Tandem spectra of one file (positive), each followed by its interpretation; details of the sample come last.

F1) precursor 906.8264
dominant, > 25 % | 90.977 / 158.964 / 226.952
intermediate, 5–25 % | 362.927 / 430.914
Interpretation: Likely salt cluster ion: C13H13O26Na14+. This scan alone may not settle the call. (p = 0.88). Observed at 14.0 min.

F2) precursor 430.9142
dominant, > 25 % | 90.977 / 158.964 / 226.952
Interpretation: Likely salt cluster ion: C6H6O12Na7+. (p = 0.84). Observed at 14.0 min.

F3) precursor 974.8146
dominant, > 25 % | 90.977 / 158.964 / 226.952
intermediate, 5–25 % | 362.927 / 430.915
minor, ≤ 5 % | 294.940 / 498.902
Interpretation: Likely salt cluster ion: C14H10O24F6Na13+. (p = 0.88). Observed at 14.0 min.

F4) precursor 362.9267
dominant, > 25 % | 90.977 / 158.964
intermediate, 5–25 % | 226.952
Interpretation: Likely salt cluster ion: C5H5O10Na6+. (p = 0.94). Observed at 14.0 min.

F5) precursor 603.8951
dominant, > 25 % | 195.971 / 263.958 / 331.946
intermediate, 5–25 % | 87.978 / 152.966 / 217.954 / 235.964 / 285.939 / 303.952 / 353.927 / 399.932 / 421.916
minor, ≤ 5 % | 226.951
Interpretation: Likely inorganic or metal-containing ion. (p = 0.80). Observed at 14.0 min.

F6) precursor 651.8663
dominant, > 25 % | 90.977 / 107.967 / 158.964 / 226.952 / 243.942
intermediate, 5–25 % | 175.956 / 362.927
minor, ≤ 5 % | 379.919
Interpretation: Likely inorganic or metal-containing ion. (p = 0.80). Observed at 14.0 min.

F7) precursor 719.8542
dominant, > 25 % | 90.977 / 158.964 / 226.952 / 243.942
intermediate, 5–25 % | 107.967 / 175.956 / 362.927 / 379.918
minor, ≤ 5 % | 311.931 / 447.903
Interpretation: Likely salt cluster ion: C9H9NO21Na11+. (p = 0.83). Observed at 14.0 min.

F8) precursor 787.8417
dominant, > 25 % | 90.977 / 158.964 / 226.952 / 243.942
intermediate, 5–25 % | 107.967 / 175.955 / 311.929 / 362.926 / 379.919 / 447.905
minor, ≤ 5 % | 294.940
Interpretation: Likely salt cluster ion: C10H10NO23Na12+. (p = 0.82). Observed at 14.0 min.

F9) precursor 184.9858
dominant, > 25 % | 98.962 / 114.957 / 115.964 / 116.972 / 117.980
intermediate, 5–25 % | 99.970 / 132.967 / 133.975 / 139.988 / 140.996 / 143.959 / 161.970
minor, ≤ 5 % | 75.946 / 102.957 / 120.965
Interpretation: Likely inorganic or metal-containing ion. (p = 0.80). Observed at 14.1 min.

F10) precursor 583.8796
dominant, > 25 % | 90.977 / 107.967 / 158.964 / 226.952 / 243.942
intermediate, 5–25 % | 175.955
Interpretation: Likely inorganic or metal-containing ion. (p = 0.80). Observed at 14.1 min.

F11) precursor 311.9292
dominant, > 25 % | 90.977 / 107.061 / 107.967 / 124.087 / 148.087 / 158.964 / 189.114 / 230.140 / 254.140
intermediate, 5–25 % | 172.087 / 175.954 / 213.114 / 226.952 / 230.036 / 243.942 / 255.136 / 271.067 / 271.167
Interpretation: Formula: undetermined. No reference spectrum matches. Observed at 14.1 min.

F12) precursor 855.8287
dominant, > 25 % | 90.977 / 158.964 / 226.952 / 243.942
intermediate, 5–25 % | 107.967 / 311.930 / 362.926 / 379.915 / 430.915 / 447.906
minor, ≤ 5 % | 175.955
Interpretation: Likely salt cluster ion: C11H11NO25Na13+. (p = 0.68). Observed at 14.1 min.

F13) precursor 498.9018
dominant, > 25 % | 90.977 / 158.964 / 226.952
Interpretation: Likely salt cluster ion: C7H3O10F6Na6+. (p = 0.96). Observed at 14.1 min.

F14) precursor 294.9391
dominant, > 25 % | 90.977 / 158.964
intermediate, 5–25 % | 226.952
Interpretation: Likely inorganic or metal-containing ion. (p = 0.80). Observed at 14.1 min.

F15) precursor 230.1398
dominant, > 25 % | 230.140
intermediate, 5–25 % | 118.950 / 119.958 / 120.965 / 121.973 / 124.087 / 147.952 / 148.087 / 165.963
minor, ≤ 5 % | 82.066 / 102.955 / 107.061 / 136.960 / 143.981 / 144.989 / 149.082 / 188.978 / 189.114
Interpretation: Ion formula probably C12H16N5+. This scan alone may not settle the call. Observed at 14.1 min.

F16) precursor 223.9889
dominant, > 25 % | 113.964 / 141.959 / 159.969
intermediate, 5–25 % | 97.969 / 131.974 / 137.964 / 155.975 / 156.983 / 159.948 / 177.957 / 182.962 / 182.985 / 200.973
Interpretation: Likely inorganic or metal-containing ion. (p = 0.80). Observed at 14.1 min.

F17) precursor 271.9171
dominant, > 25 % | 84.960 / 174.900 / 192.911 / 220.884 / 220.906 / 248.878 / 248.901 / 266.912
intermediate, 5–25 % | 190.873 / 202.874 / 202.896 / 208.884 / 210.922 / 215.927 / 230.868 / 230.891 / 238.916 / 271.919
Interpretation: Likely inorganic or metal-containing ion. (p = 0.80). Observed at 14.1 min.

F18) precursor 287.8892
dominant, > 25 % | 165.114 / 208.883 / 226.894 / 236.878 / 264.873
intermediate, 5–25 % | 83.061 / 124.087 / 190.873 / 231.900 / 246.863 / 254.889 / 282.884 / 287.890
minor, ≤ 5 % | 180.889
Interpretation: Likely inorganic or metal-containing ion. (p = 0.80). Observed at 14.1 min.

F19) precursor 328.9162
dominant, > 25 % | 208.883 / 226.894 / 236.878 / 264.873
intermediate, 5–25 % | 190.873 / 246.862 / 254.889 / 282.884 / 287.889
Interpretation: Likely inorganic or metal-containing ion. (p = 0.80). Observed at 14.1 min.

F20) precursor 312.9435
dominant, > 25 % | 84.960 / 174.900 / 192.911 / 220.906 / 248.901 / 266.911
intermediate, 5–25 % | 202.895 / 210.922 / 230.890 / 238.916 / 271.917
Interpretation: Likely inorganic or metal-containing ion. (p = 0.80). Observed at 14.1 min.

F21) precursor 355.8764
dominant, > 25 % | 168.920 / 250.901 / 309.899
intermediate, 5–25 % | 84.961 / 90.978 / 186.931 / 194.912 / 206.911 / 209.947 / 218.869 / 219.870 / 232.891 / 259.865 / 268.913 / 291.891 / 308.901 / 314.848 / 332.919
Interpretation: Likely inorganic or metal-containing ion. (p = 0.80). Observed at 14.1 min.

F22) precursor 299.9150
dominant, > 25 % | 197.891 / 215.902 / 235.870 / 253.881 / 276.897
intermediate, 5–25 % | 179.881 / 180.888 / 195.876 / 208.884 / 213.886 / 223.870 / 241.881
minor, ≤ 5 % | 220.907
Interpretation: Likely inorganic or metal-containing ion. (p = 0.80). Observed at 14.1 min.

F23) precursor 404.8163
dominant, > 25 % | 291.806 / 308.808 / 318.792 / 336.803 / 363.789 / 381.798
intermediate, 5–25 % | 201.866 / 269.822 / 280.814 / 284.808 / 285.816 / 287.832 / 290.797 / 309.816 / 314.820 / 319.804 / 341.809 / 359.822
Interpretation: Likely inorganic or metal-containing ion. (p = 0.80). Observed at 14.1 min.

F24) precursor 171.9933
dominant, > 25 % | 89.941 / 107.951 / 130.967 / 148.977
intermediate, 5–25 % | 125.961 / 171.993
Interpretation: Likely inorganic or metal-containing ion. (p = 0.80). Observed at 14.2 min.

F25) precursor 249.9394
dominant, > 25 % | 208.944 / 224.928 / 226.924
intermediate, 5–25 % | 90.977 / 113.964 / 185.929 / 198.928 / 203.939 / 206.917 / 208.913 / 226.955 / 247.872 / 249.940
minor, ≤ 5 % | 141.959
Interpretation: Likely inorganic or metal-containing ion. (p = 0.80). Observed at 14.2 min.

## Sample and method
Mass spectrometer: Q Exactive
Sample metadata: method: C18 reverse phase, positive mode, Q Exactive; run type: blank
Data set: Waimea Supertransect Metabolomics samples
